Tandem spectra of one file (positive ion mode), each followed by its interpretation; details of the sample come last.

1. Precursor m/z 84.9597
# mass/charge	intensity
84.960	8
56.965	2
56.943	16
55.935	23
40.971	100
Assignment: Reads as inorganic or metal-containing ion. Confidence 0.80.

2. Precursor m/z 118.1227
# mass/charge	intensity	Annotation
118.122	6	C6H16NO+ precursor
116.059	3
100.112	26	C6H14N+ loss of H2O
91.053	4
76.933	7
74.097	14	C4H12N+ loss of C2H4O
73.938	3
72.937	6
72.081	45	C4H10N+ loss of C2H6O
67.935	2
59.073	100
58.066	96	C3H8N+ loss of C3H8O
46.066	6	C2H8N+ loss of C4H8O
45.034	52	C2H5O+ loss of C4H11N
44.050	86	C2H6N+ loss of C4H10O
Assignment: Likely N,N-Diethylethanolamine, CCN(CC)CCO (C6H15NO, [M+H]+). Confidence 0.80.
Chance of each structure for C6H15NO [M+H]+: N,N-Diethylethanolamine, CCN(CC)CCO (0.80); other (0.20)

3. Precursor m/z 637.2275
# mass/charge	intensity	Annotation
637.225	100	C34H37O12+ precursor
620.218	2
619.216	13	C34H35O11+ loss of H2O
601.207	3	C34H33O10+ loss of 2 H2O
594.217	2
591.219	3	C33H35O10+ loss of CH2O2
575.222	4	C33H35O9+ loss of CH2O3
565.204	3	C31H33O10+ loss of C3H4O2
538.211	2
537.209	15	C30H33O9+
519.199	5	C30H31O8+
461.321	2
351.094	2	C13H19O11+
341.109	3	C12H21O11+
339.096	2
323.099	4	C12H19O10+
309.120	3
307.104	2	C12H19O9+
Assignment: Ion formula probably C34H37O12+. Confidence 0.51.

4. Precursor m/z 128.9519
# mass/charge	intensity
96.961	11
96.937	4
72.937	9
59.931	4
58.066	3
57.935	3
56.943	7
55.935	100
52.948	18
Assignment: Reads as inorganic or metal-containing ion. Confidence 0.80.

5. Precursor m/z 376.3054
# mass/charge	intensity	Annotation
209.189	14
191.178	21	C14H23+
153.127	22	C10H17O+
151.096	24	C6H15O4+
149.131	16
135.116	100	C10H15+
133.086	10
121.101	21	C9H13+
109.101	18	C8H13+
107.085	26	C8H11+
95.086	35	C7H11+
93.069	16	C7H9+
89.060	35
83.086	21	C6H11+
69.070	11	C5H9+
59.050	9	C3H7O+
57.070	14	C4H9+
45.034	22	C2H5O+
Assignment: C20H42NO5+; most likely C20H38O5 as [M+NH4]+. No structure assigned. Confidence 0.88.

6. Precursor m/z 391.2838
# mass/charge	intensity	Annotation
355.262	100	C24H35O2+ loss of 2 H2O
337.250	52	C24H33O+ loss of 3 H2O
333.117	13
319.238	16
302.092	11
267.207	10
239.085	13
227.175	13
213.163	10	C16H21+
199.148	12	C15H19+
195.136	10	C12H19O2+
161.129	14
159.116	21	C12H15+
137.096	15	C9H13O+
119.085	20	C9H11+
107.084	10
99.045	17	C5H7O2+
81.070	11	C6H9+
Assignment: Likely 7alpha-hydroxy-3-oxo-5beta-cholan-24-oate, CC(CCC(=O)O)C1CCC2C3C(O)CC4CC(=O)CCC4(C)C3CCC12C or a close isomer (C24H38O4, [M+H]+). Confidence 0.82.
Chance of each structure: 7alpha-hydroxy-3-oxo-5beta-cholan-24-oate, CC(CCC(=O)O)C1CCC2C3C(O)CC4CC(=O)CCC4(C)C3CCC12C as [M+H]+ (0.40); Apocholic acid, CC(CCC(=O)O)C1CCC2=C3CCC4CC(O)CCC4(C)C3CC(O)C21C as [M+H]+ (0.24); 6beta-Hydroxy-3-oxo-5beta-cholan-24-oic Acid, CC(CCC(=O)O)C1CCC2C3CC(O)C4CC(=O)CCC4(C)C3CCC12C as [M+H]+ (0.11); 3beta-Hydroxy-11-oxo-5beta-cholan-24-oic Acid, CC(CCC(=O)O)C1CCC2C3CCC4CC(O)CCC4(C)C3C(=O)CC12C as [M+H]+ (0.05); Muricholic acid, CC(CCC(=O)O)C1CCC2C3C(O)C(O)C4CC(O)CCC4(C)C3CCC12C as [M+H-H2O]+ (0.03); other (0.17)

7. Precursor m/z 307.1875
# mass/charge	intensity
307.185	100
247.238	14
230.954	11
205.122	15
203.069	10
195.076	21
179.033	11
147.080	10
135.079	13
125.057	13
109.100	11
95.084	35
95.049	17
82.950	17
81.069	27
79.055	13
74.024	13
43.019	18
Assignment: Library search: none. No confident formula. Fragments with one fitting formula: 81.069 C6H9+, 79.055 C6H7+, 74.024 C2H4NO2+, 43.019 C2H3O+.

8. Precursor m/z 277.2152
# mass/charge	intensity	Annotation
277.214	34	C18H29O2+ precursor
171.114	22
147.079	34	C10H11O+
121.100	40	C9H13+
119.084	26	C9H11+
107.085	40	C8H11+
105.070	49	C8H9+
93.070	100	C7H9+
91.053	29	C7H7+
83.086	21	C6H11+
81.070	46	C6H9+
79.054	55	C6H7+
71.086	42	C5H11+
69.070	53	C5H9+
67.055	38	C5H7+
57.070	28	C4H9+
55.055	25	C4H7+
43.055	21	C3H7+
Assignment: Composition C18H29O2+; not identified further. This scan alone may not settle the call. Confidence 0.94.

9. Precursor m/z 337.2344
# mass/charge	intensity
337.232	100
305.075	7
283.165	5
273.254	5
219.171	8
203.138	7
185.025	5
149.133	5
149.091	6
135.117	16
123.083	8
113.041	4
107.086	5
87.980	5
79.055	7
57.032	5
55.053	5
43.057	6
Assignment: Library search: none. No confident formula. Fragments with one fitting formula: 149.091 C5H13N2O3+, 135.117 C10H15+, 107.086 C8H11+, 55.053 C4H7+.

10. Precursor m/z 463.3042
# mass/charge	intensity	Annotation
463.298	19
445.284	6
427.281	5	C27H39O4+ loss of 2 H2O
395.910	4
289.211	5
287.200	6	C19H27O2+
272.208	8
271.204	100	C19H27O+
258.108	6
254.200	4
253.195	23	C19H25+
199.146	4
191.104	7
184.072	9
175.073	6
157.087	4
141.017	5	C6H5O4+
123.077	4
Assignment: Ion formula probably C27H43O6+. Class: Steroids and steroid derivatives. Confidence 0.80.

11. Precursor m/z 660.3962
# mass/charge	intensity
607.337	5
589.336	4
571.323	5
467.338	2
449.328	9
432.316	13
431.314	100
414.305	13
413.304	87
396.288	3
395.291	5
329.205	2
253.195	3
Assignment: C33H58NO12+; most likely C33H54O12 as [M+NH4]+. No structure assigned.

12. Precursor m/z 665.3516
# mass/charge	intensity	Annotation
665.350	100	C33H54NaO12+ precursor
620.126	1
513.198	2
490.320	11
489.317	72	C27H46NaO6+
485.219	3
415.284	2
398.194	2
369.112	2
172.112	2
151.148	2
137.127	2
Assignment: Ion formula probably C33H54NaO12+. Class: Steroids and steroid derivatives. Confidence 0.57.

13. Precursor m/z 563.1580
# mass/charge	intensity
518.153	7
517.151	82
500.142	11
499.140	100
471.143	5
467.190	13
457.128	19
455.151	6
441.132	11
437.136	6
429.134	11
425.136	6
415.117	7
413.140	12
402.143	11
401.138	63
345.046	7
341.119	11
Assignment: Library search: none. No confident formula. Precursor loses CH2O2 to 517.151, CH2O2 + H2O to 499.140.

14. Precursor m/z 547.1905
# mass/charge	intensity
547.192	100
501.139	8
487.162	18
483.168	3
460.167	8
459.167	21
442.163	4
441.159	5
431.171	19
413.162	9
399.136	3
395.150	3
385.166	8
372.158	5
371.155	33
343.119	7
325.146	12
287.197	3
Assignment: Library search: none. No confident formula. Precursor loses C6H8O6 to 371.155.

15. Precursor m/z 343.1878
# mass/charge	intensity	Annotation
343.188	100	C19H28NaO4+ precursor
311.205	9
299.197	57	C18H28NaO2+ loss of CO2
253.111	12
241.060	10
195.114	12
145.097	11
135.117	11	C10H15+
123.082	16
121.101	15	C9H13+
105.069	12	C8H9+
97.100	18
95.085	13	C7H11+
83.087	9
81.069	39	C6H9+
81.034	12	C5H5O+
69.070	15	C5H9+
67.055	25
Assignment: Ion formula probably C19H28NaO4+. Confidence 0.53.

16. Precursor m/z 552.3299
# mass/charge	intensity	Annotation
552.326	92	C26H51NO9P+ precursor
534.318	14	C26H49NO8P+ loss of H2O
499.290	2
490.170	2
479.218	2
477.187	2
454.256	2
397.096	2
377.258	3
377.166	3
364.096	5
363.094	19
258.111	4
203.103	2
184.072	85	C5H15NO4P+
105.109	3
104.107	100	C5H14NO+
86.096	3
Assignment: A weak lead: LPC 18:2;O2, C26H50NO9P, [M+H]+. Confidence 0.87.

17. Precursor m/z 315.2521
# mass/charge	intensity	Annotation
279.229	29	C18H31O2+ loss of 2 H2O
149.132	29	C11H17+
147.117	60	C11H15+
123.116	33	C9H15+
121.100	25	C9H13+
113.096	57	C7H13O+
109.100	56	C8H13+
99.081	47	C6H11O+
95.085	93	C7H11+
93.069	30	C7H9+
85.101	80	C6H13+
83.086	24	C6H11+
81.070	100	C6H9+
71.086	82	C5H11+
69.070	35	C5H9+
67.054	37	C5H7+
57.070	34	C4H9+
43.055	55	C3H7+
Assignment: C18H35O4+; most likely C18H34O4 as [M+H]+. No structure assigned. Confidence 0.91.

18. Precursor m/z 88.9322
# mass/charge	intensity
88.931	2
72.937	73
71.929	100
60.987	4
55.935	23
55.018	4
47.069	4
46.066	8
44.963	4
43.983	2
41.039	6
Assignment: Reads as inorganic or metal-containing ion. Confidence 0.80.

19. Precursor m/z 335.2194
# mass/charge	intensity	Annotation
335.219	100	C20H31O4+ precursor
289.214	13	C19H29O2+ loss of CH2O2
213.166	4
187.116	4
171.116	5	C13H15+
147.117	6	C11H15+
143.086	6	C11H11+
137.060	9	C8H9O2+
122.068	5
121.105	5
119.086	6	C9H11+
111.043	11	C6H7O2+
109.100	7
109.065	4	C7H9O+
95.086	6	C7H11+
69.070	6	C5H9+
43.019	6	C2H3O+
41.040	8	C3H5+
Assignment: Ion formula probably C20H31O4+. This spectrum alone may not be enough to confirm it. Confidence 0.62.

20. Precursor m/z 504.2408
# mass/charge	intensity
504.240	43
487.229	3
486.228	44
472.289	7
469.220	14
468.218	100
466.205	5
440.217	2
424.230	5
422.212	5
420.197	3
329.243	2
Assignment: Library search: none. No confident formula. Precursor loses H2O to 486.228, 2 H2O to 468.218.

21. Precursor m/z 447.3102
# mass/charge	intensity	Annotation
447.306	78	C27H43O5+ precursor
429.297	64	C27H41O4+ loss of H2O
412.294	23	C27H40O3+•
411.284	92
411.221	32
393.277	100	C27H37O2+ loss of 3 H2O
393.208	20
375.268	65	C27H35O+ loss of H8O4
365.279	24
267.171	23
235.169	23	C15H23O2+
229.155	22
215.140	25
177.127	59	C12H17O+
175.111	20	C12H15O+
173.132	25	C13H17+
97.065	98	C6H9O+
95.086	24	C7H11+
Assignment: C27H43O5+; most likely C27H42O5 as [M+H]+. No structure assigned. Confidence 0.82.

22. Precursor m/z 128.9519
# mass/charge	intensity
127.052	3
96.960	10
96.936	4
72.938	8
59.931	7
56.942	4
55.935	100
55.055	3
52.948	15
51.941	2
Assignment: Reads as inorganic or metal-containing ion. Confidence 0.80.

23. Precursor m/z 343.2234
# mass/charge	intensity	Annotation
343.223	100	C20H32NaO3+ precursor
325.217	8
289.215	6
163.148	4	C12H19+
163.075	38	C10H11O2+
123.115	6
123.079	4	C8H11O+
109.100	6	C8H13+
107.084	6	C8H11+
105.068	5
105.033	52	C7H5O+
97.101	4	C7H13+
81.069	8	C6H9+
77.040	5
71.086	5	C5H11+
69.070	7	C5H9+
57.070	9	C4H9+
55.054	5	C4H7+
Assignment: C20H32NaO3+; most likely C20H32O3 as [M+Na]+. No structure assigned. Confidence 0.72.

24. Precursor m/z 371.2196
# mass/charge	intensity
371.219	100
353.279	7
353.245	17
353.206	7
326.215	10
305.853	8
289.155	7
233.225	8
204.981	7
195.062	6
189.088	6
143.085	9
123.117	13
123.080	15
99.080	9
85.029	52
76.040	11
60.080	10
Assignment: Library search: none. No confident formula. Fragments with one fitting formula: 143.085 C11H11+, 123.117 C9H15+, 85.029 C4H5O2+, 76.040 C2H6NO2+, 60.080 C3H10N+. Commonly read as 85.029 (the acylcarnitine marker), though other structures fit.

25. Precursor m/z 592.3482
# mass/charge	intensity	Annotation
592.343	7	C32H50NO9+ precursor
511.177	2
417.320	7
416.316	100	C26H42NO3+
363.256	2
341.282	15	C24H37O+
323.271	11	C24H35+
266.193	2
252.156	6
179.141	3
159.027	3
127.021	2
121.102	3
118.973	2
112.076	3
76.041	6
75.046	3
57.072	3
Assignment: Ion formula probably C32H50NO9+. Confidence 0.80.
Chance of each structure for C32H51NO10 [M+H-H2O]+: CC(CCC(=O)NCC(=O)O)C1CCC2C3CCC4CC(OC5OC(C(=O)O)C(O)C(O)C5O)CCC4(C)C3CCC12C (0.30); other (0.70)

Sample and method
Species: Homo sapiens
Acquired on: 6545 Q-TOF LC/MS
Data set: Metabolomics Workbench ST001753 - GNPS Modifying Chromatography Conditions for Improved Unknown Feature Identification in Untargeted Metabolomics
